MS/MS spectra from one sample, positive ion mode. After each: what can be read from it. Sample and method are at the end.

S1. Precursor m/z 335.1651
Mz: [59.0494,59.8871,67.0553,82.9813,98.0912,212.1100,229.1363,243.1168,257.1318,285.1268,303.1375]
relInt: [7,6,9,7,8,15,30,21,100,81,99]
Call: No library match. Formula candidates: C22H23O3+, score 0.51. Under C22H23O3+: main product ions: 303.1375 C21H19O2+, 285.1268 C21H17O+, 257.1318 C20H17+, 243.1168 C19H15+, 59.0494 C3H7O+. Mass differences fit CH4O to 303.1375. Elutes at 4.8 min.

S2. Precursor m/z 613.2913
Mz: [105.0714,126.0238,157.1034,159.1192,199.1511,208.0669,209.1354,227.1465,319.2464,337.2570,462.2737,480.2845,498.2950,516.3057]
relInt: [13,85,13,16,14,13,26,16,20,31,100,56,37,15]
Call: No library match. No formula scored well. Elutes at 4.9 min.

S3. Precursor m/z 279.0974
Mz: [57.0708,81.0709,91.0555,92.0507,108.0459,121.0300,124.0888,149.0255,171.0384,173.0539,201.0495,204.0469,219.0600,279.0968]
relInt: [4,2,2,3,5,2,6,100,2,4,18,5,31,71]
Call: Best ion formula, uncertain: C13H15N2O5+. This spectrum alone may not be enough to confirm it. Estimated probability 0.70. Elutes at 4.9 min.
Fragment ions: 279.0968 C13H15N2O5+ precursor; 201.0495 C7H9N2O5+ (C6H6 lost)

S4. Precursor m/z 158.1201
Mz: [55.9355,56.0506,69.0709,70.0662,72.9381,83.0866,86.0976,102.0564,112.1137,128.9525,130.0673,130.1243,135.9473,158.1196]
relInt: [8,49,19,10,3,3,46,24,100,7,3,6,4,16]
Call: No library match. No formula scored well. Mass differences fit CH2O2 to 112.1137, C4H8 to 102.0564. Elutes at 5.0 min.

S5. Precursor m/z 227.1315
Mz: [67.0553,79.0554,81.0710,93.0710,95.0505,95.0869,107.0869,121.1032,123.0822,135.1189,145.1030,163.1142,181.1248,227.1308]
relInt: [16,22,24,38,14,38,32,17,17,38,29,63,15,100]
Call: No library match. No formula scored well. Mass differences fit CH2O2 to 181.1248, CH2O2 + H2O to 163.1142. Elutes at 5.0 min.

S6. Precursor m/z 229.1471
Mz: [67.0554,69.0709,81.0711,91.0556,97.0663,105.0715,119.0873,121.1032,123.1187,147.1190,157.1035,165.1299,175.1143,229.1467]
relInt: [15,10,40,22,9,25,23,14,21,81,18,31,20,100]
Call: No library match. No formula scored well. Mass differences fit 3 H2O to 175.1143, CH2O2 + H2O to 165.1299. Elutes at 5.2 min.

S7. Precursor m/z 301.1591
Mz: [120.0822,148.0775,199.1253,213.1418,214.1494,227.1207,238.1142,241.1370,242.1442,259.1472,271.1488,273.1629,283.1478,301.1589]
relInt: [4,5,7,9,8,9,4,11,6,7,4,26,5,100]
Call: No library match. No formula scored well. Mass differences fit H2O to 283.1478, CO to 273.1629, C2H2O to 259.1472, C2H4O2 to 241.1370. Elutes at 5.3 min.

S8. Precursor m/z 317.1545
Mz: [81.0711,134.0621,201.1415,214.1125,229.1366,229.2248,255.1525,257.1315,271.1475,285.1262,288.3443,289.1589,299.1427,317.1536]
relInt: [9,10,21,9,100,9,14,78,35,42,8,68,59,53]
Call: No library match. No formula scored well. Mass differences fit H2O to 299.1427, CO to 289.1589. Elutes at 5.3 min.

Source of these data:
Sample origin: Mus musculus
Acquired on: Q Exactive
Data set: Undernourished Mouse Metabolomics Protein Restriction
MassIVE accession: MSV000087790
